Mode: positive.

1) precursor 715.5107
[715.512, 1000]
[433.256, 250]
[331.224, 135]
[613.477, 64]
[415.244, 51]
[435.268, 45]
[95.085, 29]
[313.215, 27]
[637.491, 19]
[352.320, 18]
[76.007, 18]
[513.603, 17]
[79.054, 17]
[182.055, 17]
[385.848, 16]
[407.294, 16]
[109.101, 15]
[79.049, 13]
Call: Best ion formula, uncertain: C41H72NaO8+. This ion alone may not settle the call. Elutes at 13.7 min.
Fragment ions: 79.054 = C6H7+; 95.085 = C7H11+; 109.101 = C8H13+; 313.215 = C21H29O2+; 331.224 = C19H32NaO3+; 415.244 = C23H36NaO5+; 433.256 = C23H38NaO6+; 715.512 = C41H72NaO8+ (precursor)

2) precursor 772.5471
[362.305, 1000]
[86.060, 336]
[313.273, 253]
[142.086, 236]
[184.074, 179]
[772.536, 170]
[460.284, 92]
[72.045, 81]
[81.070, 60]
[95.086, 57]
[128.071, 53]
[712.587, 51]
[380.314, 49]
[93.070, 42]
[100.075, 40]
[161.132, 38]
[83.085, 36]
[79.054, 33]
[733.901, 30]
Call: Small ions: 142.086 C7H12NO2+, 95.086 C7H11+, 86.060 C4H8NO+, 81.070 C6H9+, 72.045 C3H6NO+. Elutes at 13.3 min.

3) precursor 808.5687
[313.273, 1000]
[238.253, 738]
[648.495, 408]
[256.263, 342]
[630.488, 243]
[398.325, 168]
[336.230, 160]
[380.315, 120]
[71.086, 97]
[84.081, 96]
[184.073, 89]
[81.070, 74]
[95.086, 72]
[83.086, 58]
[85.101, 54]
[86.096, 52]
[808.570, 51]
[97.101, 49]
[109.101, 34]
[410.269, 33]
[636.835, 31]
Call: Small ions: 95.086 C7H11+, 86.096 C5H12N+, 85.101 C6H13+, 84.081 C5H10N+, 83.086 C6H11+, 81.070 C6H9+, 71.086 C5H11+. Elutes at 13.5 min.

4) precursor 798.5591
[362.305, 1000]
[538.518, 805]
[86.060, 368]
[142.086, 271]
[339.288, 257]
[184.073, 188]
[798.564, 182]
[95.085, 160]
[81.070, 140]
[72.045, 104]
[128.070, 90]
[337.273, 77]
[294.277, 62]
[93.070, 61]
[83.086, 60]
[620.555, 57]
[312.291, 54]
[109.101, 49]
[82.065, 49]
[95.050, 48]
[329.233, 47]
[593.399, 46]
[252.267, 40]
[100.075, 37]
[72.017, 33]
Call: Small ions: 142.086 C7H12NO2+, 128.070 C6H10NO2+, 95.085 C7H11+, 93.070 C7H9+, 86.060 C4H8NO+, 83.086 C6H11+, 81.070 C6H9+, 72.045 C3H6NO+. Elutes at 13.6 min.

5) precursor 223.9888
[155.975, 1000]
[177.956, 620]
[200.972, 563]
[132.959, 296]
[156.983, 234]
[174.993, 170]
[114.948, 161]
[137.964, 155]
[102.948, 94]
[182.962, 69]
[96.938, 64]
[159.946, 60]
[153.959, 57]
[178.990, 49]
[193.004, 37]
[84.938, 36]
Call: Likely inorganic or metal-containing ion. Elutes at 13.4 min.

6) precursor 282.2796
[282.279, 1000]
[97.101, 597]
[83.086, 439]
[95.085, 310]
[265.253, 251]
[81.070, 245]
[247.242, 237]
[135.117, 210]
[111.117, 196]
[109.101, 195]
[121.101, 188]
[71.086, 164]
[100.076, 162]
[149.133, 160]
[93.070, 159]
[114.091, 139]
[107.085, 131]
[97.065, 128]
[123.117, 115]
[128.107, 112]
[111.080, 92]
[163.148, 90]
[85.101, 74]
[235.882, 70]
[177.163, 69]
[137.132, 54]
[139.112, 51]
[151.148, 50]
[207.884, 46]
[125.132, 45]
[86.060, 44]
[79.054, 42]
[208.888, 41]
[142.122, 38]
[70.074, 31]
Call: Tentatively the lipid FA 18:1 amide (C18H35NO, [M+H]+). Elutes at 13.4 min.
Fragment ions: 71.086 = C5H11+; 79.054 = C6H7+; 81.070 = C6H9+; 83.086 = C6H11+; 85.101 = C6H13+; 86.060 = C4H8NO+; 93.070 = C7H9+; 95.085 = C7H11+; 97.065 = C6H9O+; 97.101 = C7H13+; 100.076 = C5H10NO+; 107.085 = C8H11+; 109.101 = C8H13+; 111.080 = C7H11O+; 111.117 = C8H15+; 114.091 = C6H12NO+; 125.132 = C9H17+; 128.107 = C7H14NO+; 137.132 = C10H17+; 139.112 = C9H15O+; 142.122 = C8H16NO+; 149.133 = C11H17+; 151.148 = C11H19+; 247.242 = C18H31+ (loss of H2O + NH3); 265.253 = C18H33O+ (loss of NH3); 282.279 = C18H36NO+ (precursor)

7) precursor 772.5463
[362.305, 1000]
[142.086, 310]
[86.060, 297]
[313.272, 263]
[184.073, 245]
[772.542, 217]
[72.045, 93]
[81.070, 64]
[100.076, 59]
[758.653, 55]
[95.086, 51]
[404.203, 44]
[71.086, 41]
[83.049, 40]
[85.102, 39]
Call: Small ions: 142.086 C7H12NO2+, 100.076 C5H10NO+, 95.086 C7H11+, 86.060 C4H8NO+, 81.070 C6H9+, 72.045 C3H6NO+. Elutes at 13.6 min.

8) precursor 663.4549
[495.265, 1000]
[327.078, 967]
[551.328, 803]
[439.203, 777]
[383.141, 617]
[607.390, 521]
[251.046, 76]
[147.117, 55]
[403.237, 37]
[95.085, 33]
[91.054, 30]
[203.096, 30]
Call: Small ions: 147.117 C11H15+. Candidate ion formulas, none certain: C42H64O4P+ (84% of fragment height). Elutes at 13.6 min.

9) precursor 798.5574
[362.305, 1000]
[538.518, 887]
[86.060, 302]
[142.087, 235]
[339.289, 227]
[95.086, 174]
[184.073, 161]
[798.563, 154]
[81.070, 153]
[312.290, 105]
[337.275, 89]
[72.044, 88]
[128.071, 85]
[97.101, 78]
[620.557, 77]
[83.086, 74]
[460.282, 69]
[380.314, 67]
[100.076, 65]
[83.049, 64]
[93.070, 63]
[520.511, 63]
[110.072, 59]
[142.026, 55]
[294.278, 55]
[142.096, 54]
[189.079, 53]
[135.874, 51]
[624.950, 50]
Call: Small ions: 128.071 C6H10NO2+, 110.072 C5H8N3+, 100.076 C5H10NO+, 97.101 C7H13+, 95.086 C7H11+, 93.070 C7H9+, 86.060 C4H8NO+, 83.086 C6H11+, 83.049 C5H7O+, 81.070 C6H9+, 72.044 C3H6NO+. Elutes at 13.6 min.

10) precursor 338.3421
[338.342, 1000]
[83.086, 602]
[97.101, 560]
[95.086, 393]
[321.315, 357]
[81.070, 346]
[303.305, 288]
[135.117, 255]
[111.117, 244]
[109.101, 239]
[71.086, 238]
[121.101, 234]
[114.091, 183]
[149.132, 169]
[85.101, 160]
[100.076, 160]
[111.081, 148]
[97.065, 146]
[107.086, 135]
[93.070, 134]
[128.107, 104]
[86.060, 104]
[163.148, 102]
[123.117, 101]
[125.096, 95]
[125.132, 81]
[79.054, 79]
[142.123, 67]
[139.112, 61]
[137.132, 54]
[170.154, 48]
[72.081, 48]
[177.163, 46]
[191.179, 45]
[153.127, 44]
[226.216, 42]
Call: C22H44NO+; most likely C22H43NO as [M+H]+. No structure assigned. Class: Fatty Acyls. Elutes at 13.7 min.
Fragment ions: 71.086 = C5H11+; 72.081 = C4H10N+; 79.054 = C6H7+; 81.070 = C6H9+; 83.086 = C6H11+; 85.101 = C6H13+; 86.060 = C4H8NO+; 93.070 = C7H9+; 95.086 = C7H11+; 97.065 = C6H9O+; 97.101 = C7H13+; 100.076 = C5H10NO+; 107.086 = C8H11+; 109.101 = C8H13+; 111.081 = C7H11O+; 111.117 = C8H15+; 114.091 = C6H12NO+; 125.096 = C8H13O+; 125.132 = C9H17+; 128.107 = C7H14NO+; 137.132 = C10H17+; 139.112 = C9H15O+; 142.123 = C8H16NO+; 149.132 = C11H17+; 153.127 = C10H17O+; 163.148 = C12H19+; 170.154 = C10H20NO+; 177.163 = C13H21+; 226.216 = C14H28NO+; 303.305 = C22H39+ (loss of H2O + NH3); 321.315 = C22H41O+ (loss of NH3); 338.342 = C22H44NO+ (precursor)

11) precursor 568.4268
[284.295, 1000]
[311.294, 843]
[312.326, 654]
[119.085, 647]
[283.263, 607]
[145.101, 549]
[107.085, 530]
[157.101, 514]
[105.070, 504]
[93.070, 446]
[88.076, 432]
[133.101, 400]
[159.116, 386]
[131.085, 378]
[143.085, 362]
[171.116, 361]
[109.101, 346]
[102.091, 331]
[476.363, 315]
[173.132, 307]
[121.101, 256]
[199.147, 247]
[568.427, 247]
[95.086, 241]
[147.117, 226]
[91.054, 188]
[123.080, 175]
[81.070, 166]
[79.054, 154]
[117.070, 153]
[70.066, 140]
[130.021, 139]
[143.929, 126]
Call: Small ions: 171.116 C13H15+, 159.116 C12H15+, 157.101 C12H13+, 147.117 C11H15+, 145.101 C11H13+, 143.085 C11H11+, 131.085 C10H11+, 123.080 C8H11O+, 119.085 C9H11+, 117.070 C9H9+, 109.101 C8H13+, 107.085 C8H11+, 105.070 C8H9+, 102.091 C5H12NO+, 95.086 C7H11+, 93.070 C7H9+, 91.054 C7H7+, 88.076 C4H10NO+, 81.070 C6H9+, 79.054 C6H7+, 70.066 C4H8N+. Often a marker: 91.054 (benzyl or tropylium); isomers are possible. Elutes at 13.5 min.

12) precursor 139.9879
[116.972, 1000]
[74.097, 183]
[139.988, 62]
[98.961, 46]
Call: Likely inorganic or metal-containing ion. Elutes at 13.8 min.

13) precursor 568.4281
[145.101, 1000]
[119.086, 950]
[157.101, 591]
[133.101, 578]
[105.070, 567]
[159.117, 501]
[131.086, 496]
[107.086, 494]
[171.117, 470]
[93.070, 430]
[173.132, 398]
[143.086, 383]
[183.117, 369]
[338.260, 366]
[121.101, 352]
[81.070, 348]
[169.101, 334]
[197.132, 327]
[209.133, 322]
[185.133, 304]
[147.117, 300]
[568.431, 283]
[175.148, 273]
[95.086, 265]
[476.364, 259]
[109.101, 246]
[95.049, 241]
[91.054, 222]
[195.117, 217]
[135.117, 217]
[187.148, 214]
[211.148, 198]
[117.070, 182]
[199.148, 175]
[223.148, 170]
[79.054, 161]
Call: Small ions: 173.132 C13H17+, 171.117 C13H15+, 169.101 C13H13+, 159.117 C12H15+, 157.101 C12H13+, 147.117 C11H15+, 145.101 C11H13+, 143.086 C11H11+, 131.086 C10H11+, 119.086 C9H11+, 117.070 C9H9+, 109.101 C8H13+, 107.086 C8H11+, 105.070 C8H9+, 95.086 C7H11+, 95.049 C6H7O+, 93.070 C7H9+, 91.054 C7H7+, 81.070 C6H9+, 79.054 C6H7+. Often a marker: 91.054 (benzyl or tropylium); isomers are possible. Candidate ion formulas, none certain: C36H59NO2P+ (100% of fragment height). Elutes at 13.4 min.

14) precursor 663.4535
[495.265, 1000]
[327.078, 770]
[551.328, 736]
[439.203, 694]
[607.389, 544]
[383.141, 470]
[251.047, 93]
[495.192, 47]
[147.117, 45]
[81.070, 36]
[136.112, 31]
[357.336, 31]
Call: Neutral losses: C4H8 to 607.389. Candidate ion formulas, none certain: C42H64O4P+ (92% of fragment height). The first would be C42H63O4P as [M+H]+. If C42H64O4P+: fragments: 607.389 C38H56O4P+, 551.328 C34H48O4P+, 495.265 C30H40O4P+, 439.203 C26H32O4P+, 383.141 C22H24O4P+, 327.078 C18H16O4P+, 251.047 C12H12O4P+, 147.117 C11H15+. Elutes at 13.6 min.

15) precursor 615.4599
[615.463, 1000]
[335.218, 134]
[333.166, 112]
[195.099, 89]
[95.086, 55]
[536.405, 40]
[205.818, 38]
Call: Best ion formula, uncertain: C36H64NaO6+. Elutes at 13.6 min.
Fragment ions: 95.086 = C7H11+; 195.099 = C9H16NaO3+; 333.166 = C17H26NaO5+; 615.463 = C36H64NaO6+ (precursor)

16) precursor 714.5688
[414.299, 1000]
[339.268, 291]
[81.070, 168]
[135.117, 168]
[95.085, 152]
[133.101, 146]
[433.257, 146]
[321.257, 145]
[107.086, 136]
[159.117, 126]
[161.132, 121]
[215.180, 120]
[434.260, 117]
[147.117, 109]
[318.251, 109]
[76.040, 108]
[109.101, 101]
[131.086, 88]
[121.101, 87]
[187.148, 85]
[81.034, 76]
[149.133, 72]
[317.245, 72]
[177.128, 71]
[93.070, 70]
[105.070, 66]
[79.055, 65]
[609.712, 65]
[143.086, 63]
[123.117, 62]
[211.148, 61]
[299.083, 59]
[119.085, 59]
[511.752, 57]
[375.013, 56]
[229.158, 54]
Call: C44H76NO6+; most likely C44H75NO6 as [M+H]+. No structure assigned. Elutes at 13.6 min.
Fragment ions: 76.040 = C2H6NO2+; 79.055 = C6H7+; 81.034 = C5H5O+; 81.070 = C6H9+; 93.070 = C7H9+; 95.085 = C7H11+; 105.070 = C8H9+; 107.086 = C8H11+; 109.101 = C8H13+; 119.085 = C9H11+; 131.086 = C10H11+; 143.086 = C11H11+; 147.117 = C11H15+; 149.133 = C11H17+; 159.117 = C12H15+; 161.132 = C12H17+; 177.128 = C12H17O+; 187.148 = C14H19+; 211.148 = C16H19+; 215.180 = C16H23+; 229.158 = C16H21O+; 321.257 = C24H33+; 339.268 = C24H35O+; 414.299 = C26H40NO3+; 433.257 = C25H37O6+
Chance of each structure for C44H75NO6 [M+H]+: 0.12 CCCCCCCCC=CCCCCCCCC(=O)OC1CCC2(C)C(CCC3C2CC(O)C2(C)C(C(C)CCC(=O)NCC(=O)O)CCC32)C1 (in silico); 0.04 CCCCCCCCC=CCCCCCCCC(=O)OC1CC2CC(O)CCC2(C)C2CCC3(C)C(C(C)CCC(=O)NCC(=O)O)CCC3C12 (in silico); 0.84 other

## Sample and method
Organisms in the study include: Homo sapiens, Solanum lycopersicum
Mass spectrometer: Q Exactive
Material: human fecal extract
Extract: 70/30 methanol/water, SPE
Method: C18 chromatography, positive mode, Q Exactive
Group: mixture percent fecal 1_fecal 2_tomato_serum: 100_0_0_0
Dataset: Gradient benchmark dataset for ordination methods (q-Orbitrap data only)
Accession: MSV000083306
